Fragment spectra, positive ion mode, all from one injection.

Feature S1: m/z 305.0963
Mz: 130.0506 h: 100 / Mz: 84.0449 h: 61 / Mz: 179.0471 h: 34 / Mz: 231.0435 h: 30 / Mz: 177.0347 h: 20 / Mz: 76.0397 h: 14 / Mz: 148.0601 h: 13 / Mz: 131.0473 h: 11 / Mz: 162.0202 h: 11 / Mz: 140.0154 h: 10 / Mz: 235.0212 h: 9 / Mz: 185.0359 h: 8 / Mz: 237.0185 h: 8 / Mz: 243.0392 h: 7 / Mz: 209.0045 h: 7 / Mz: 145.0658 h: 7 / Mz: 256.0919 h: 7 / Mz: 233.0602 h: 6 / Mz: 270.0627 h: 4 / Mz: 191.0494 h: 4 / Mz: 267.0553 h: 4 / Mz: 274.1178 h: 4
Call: Main product ions: 209.0045 C4H5N2O8+, 148.0601 C5H10NO4+, 130.0506 C5H8NO3+, 84.0449 C4H6NO+, 76.0397 C2H6NO2+. Ion C11H17N2O8+, likely [M+H]+ of C11H16N2O8; structure open. Eluted at 0.7 min.
Possible structures for C11H16N2O8 [M+H]+ (probability): spaglumic acid, CC(=O)NC(CC(=O)O)C(=O)NC(CCC(=O)O)C(=O)O: 13%; CC(=O)NC(CC(=O)NC(CCC(=O)O)C(=O)O)C(=O)O: 8%; not listed: 79%

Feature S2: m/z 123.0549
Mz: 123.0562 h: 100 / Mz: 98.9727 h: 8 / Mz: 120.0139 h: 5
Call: Tentative composition C6H7N2O+. A better scan would help confirm this. Eluted at 1.0 min.

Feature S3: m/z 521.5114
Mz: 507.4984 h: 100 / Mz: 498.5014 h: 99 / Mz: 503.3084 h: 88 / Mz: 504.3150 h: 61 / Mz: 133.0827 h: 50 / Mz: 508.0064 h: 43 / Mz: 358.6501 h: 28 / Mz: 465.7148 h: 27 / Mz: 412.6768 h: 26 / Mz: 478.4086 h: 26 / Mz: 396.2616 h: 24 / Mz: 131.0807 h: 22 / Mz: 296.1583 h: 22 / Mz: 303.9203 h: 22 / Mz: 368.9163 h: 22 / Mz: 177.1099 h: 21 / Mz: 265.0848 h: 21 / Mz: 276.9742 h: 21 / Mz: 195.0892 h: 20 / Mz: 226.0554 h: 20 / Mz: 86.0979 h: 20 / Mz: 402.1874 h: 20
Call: No confident match or formula. Eluted at 2.1 min.

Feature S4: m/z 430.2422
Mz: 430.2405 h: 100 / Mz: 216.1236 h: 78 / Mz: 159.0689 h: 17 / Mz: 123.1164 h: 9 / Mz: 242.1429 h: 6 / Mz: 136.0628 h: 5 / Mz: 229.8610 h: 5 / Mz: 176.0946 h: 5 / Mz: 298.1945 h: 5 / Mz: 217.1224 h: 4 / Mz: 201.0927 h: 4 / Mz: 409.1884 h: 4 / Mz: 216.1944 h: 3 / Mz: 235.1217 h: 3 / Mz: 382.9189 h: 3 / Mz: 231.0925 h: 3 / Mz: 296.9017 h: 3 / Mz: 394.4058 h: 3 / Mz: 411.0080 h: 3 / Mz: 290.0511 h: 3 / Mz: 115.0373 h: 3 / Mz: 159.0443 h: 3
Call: Tentative composition C21H36NO8+. A better scan would help confirm this. Eluted at 2.2 min.

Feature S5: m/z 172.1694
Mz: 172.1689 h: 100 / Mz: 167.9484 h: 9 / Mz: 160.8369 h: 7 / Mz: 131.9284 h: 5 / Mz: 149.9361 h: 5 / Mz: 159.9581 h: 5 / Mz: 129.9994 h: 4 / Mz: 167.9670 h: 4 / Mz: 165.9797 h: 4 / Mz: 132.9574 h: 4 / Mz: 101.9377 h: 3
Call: Tentative composition C10H22NO+. Eluted at 3.0 min.

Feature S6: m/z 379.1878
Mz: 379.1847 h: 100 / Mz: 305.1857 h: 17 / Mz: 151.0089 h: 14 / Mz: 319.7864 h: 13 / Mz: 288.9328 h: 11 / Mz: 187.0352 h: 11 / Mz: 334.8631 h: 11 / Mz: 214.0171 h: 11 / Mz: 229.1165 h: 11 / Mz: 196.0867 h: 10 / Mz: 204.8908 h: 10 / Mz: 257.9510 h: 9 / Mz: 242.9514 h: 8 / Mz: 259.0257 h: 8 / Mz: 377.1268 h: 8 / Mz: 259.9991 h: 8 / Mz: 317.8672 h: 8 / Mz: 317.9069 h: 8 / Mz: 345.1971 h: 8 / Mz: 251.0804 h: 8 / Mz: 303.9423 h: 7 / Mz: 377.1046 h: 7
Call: Neutral losses: C2H2O3 to 305.1857. Fragments: 305.1857 C20H26NaO+, 187.0352 C9H8NaO3+. Tentative composition C22H28NaO4+. Eluted at 4.3 min.

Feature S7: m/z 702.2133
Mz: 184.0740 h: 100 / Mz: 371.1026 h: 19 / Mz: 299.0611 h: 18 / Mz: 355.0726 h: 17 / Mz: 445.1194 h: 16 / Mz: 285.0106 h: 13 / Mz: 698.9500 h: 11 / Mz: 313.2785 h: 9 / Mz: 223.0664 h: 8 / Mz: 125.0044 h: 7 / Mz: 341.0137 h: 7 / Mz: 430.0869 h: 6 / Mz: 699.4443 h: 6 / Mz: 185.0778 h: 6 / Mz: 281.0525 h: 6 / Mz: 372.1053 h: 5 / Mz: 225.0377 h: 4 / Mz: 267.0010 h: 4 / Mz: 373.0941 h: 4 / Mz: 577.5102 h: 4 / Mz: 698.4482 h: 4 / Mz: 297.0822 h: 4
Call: Reads as siloxane background ion. A better scan would help confirm this. Eluted at 10.4 min.

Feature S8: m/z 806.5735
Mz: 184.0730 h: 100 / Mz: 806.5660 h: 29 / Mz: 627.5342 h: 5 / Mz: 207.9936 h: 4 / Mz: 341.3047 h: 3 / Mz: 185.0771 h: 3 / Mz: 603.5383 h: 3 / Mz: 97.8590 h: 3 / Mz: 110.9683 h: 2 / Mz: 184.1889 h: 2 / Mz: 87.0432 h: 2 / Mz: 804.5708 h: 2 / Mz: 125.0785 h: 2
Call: Ion C46H81NO8P+, likely [M+H]+ of C46H80NO8P; structure open. Eluted at 11.5 min.

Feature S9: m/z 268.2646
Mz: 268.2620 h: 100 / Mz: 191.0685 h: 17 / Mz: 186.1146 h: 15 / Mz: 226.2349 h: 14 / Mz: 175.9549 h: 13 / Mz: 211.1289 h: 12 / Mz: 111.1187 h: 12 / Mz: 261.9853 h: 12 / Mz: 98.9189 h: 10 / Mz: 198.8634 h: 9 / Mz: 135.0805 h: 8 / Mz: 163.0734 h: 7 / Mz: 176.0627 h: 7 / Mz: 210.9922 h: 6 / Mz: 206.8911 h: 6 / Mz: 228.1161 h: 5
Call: Tentative composition C17H34NO+. A better scan would help confirm this. Eluted at 14.4 min.

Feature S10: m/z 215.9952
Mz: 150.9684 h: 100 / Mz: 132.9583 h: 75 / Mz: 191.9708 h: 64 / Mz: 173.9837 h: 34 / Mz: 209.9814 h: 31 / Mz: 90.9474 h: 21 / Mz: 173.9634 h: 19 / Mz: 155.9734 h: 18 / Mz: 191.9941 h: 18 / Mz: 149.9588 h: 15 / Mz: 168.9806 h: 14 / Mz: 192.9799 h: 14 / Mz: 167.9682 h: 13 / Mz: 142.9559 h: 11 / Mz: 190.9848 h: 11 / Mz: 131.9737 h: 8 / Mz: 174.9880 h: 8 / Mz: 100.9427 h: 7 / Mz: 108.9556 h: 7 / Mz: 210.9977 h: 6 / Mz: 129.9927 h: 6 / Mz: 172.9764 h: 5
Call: Reads as inorganic or metal-containing ion. Eluted at 15.0 min.

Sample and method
Instrument: maXis
Run type: pooled QC
Dataset: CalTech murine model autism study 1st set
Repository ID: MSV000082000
